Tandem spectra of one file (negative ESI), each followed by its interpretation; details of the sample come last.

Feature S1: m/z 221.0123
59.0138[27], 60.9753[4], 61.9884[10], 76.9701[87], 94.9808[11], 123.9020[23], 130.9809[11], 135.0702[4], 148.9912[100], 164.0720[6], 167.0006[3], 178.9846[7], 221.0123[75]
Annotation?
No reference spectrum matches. Formula candidates: C7H9O6S- (66% of fragment height). Assuming C7H9O6S-: fragment formulas: 148.9912 C4H5O4S-, 130.9809 C4H3O3S-, 94.9808 CH3O3S-, 76.9701 CHO2S-, 60.9753 CHOS-, 59.0138 C2H3O2-. tR 301 s. Collision energy 77.

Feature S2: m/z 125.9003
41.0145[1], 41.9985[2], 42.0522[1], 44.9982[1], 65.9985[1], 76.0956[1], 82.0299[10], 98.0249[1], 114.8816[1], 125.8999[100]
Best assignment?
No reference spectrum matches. No confident formula. The spectrum may be mixed. tR 301 s. Collision energy 77.

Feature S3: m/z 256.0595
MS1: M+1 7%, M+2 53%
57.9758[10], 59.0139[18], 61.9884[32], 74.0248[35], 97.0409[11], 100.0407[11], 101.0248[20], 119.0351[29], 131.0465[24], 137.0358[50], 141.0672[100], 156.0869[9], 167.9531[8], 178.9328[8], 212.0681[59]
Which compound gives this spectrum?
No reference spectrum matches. No confident formula. Fragments with one fitting formula: 141.0672 C6H9N2O2-, 119.0351 C4H7O4-, 101.0248 C4H5O3-, 100.0407 C4H6NO2-, 97.0409 C4H5N2O-, 74.0248 C2H4NO2-, 59.0139 C2H3O2-. Possible markers: 74.0248 (glycinate). tR 299 s. Collision energy 77.

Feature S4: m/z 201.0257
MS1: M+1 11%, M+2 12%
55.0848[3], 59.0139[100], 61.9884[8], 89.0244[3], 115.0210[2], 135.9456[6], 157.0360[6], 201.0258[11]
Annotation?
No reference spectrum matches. Formula candidates: C5H13O4S2- (49% of fragment height). tR 288 s. Collision energy 77.

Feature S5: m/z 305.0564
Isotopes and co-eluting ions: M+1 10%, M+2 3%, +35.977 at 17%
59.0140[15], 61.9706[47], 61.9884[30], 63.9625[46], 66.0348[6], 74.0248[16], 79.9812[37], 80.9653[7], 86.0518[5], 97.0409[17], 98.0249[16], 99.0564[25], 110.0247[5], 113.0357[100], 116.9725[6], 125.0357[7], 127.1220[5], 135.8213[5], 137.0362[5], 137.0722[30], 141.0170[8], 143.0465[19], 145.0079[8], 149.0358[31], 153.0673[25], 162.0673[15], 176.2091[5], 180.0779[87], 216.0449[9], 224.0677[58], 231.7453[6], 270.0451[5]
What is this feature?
Tentative composition C9H13N4O6S-. Estimated probability 0.81. tR 290 s. Collision energy 77.
Annotated peaks: 224.0677: C9H10N3O4- | 216.0449: C7H10N3O3S- | 180.0779: C8H10N3O2- | 162.0673: C8H8N3O- | 153.0673: C7H9N2O2- | 149.0358: C7H5N2O2- | 145.0079: C4H5N2O2S- | 143.0465: C5H7N2O3- | 137.0722: C7H9N2O- | 137.0362: C6H5N2O2- | 125.0357: C5H5N2O2- | 113.0357: C4H5N2O2- | 110.0247: C5H4NO2- | 99.0564: C4H7N2O- | 98.0249: C4H4NO2- | 97.0409: C4H5N2O- | 80.9653: HO3S- | 74.0248: C2H4NO2- | 66.0348: C4H4N- | 59.0140: C2H3O2-

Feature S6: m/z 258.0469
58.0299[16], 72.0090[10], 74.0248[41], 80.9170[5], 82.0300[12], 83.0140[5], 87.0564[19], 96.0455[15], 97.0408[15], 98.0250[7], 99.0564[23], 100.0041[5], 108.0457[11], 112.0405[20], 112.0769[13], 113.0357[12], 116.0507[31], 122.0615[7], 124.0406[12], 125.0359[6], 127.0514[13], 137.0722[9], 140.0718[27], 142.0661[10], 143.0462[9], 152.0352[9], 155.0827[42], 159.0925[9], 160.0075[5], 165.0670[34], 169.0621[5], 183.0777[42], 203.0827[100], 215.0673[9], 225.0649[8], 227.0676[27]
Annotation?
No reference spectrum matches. No confident formula. Fragments with one fitting formula: 58.0299 C2H4NO-. The spectrum may be mixed. tR 299 s. Collision energy 77.

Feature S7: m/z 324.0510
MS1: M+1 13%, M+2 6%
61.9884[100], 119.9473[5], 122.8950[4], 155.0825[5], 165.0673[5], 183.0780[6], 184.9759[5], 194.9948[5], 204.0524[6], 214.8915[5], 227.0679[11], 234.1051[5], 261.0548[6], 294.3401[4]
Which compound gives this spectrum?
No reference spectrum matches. Formula candidates: C9H14N3O8S- (62% of fragment height). Assuming C9H14N3O8S-: fragments: 227.0679 C9H11N2O5-, 204.0524 C7H10NO6-, 184.9759 C3H5O7S-, 183.0780 C8H11N2O3-, 165.0673 C8H9N2O2-, 155.0825 C7H11N2O2-. tR 292 s. Collision energy 77.

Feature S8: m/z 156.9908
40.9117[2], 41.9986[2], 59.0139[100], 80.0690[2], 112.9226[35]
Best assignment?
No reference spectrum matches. No confident formula. Mass differences fit H3PO4 to 59.0139. Fragments with one fitting formula: 59.0139 C2H3O2-. The spectrum may be mixed. tR 287 s. Collision energy 77.

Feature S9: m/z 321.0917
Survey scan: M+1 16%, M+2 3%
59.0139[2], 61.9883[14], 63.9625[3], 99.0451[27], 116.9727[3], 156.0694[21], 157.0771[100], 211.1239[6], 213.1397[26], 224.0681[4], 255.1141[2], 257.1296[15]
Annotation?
Tentative composition C15H17N2O4S-. Estimated probability 0.51. tR 292 s. Collision energy 77.
Annotated peaks: 257.1296: C15H17N2O2- | 213.1397: C14H17N2- | 211.1239: C14H15N2- | 157.0771: C10H9N2- | 156.0694: C10H8N2-• | 99.0451: C5H7O2-

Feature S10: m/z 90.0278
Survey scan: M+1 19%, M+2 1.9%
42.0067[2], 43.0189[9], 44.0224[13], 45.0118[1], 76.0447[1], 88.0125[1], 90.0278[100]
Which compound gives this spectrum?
The ion is C3H5O3-. The selected precursor is its M+1 isotope peak. tR 307 s. Collision energy 77.

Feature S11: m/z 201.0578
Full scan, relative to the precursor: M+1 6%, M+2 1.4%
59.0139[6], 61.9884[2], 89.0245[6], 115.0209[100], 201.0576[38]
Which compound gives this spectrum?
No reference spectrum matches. No confident formula. Fragments with one fitting formula: 89.0245 C3H5O3-, 59.0139 C2H3O2-. tR 278 s. Collision energy 77.

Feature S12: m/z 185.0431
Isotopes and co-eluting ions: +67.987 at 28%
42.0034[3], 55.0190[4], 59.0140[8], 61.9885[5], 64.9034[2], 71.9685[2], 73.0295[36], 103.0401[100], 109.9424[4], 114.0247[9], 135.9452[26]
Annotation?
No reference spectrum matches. No confident formula. Fragments with one fitting formula: 103.0401 C4H7O3-, 73.0295 C3H5O2-, 59.0140 C2H3O2-. tR 279 s. Collision energy 77.

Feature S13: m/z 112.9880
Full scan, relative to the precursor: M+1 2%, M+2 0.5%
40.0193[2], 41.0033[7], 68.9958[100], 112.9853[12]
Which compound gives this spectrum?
C4HO4-; most likely C4H2O4 as [M-H]-. No structure assigned. tR 280 s. Collision energy 77.

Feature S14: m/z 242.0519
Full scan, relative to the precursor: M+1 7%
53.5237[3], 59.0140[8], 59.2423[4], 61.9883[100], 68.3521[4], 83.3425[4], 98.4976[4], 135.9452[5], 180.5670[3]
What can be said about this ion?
Tentative composition C6H12NO9-. This scan alone may not settle the call. Estimated probability 0.82. tR 294 s. Collision energy 77.
Annotated peaks: 59.0140: C2H3O2-

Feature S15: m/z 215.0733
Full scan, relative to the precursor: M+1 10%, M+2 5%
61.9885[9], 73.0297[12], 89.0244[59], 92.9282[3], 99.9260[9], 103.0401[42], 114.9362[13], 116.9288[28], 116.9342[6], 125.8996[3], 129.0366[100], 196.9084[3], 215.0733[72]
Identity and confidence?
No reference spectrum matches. No confident formula. Fragments with one fitting formula: 103.0401 C4H7O3-, 89.0244 C3H5O3-, 73.0297 C3H5O2-. Possible markers: 89.0244 (lactate). tR 279 s. Collision energy 77.

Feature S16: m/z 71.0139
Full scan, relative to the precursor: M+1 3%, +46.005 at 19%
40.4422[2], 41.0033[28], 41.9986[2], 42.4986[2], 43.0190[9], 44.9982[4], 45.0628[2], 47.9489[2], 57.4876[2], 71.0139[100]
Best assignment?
The ion is C3H3O2-. May be an in-source fragment. Estimated probability 0.99. tR 275 s. Collision energy 77.
Annotated peaks: 71.0139: C3H3O2- (precursor) | 44.9982: CHO2- | 43.0190: C2H3O- | 41.0033: C2HO-

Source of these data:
Source: Mus musculus
Instrument: Thermo orbitrap exploris 240
Preparation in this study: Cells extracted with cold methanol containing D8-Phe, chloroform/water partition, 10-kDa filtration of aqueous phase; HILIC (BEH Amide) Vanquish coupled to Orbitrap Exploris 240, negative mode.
Treatment: unlabeled BCAA
Genotype: control (empty vector)
Material: differentiated brown adipocytes
Run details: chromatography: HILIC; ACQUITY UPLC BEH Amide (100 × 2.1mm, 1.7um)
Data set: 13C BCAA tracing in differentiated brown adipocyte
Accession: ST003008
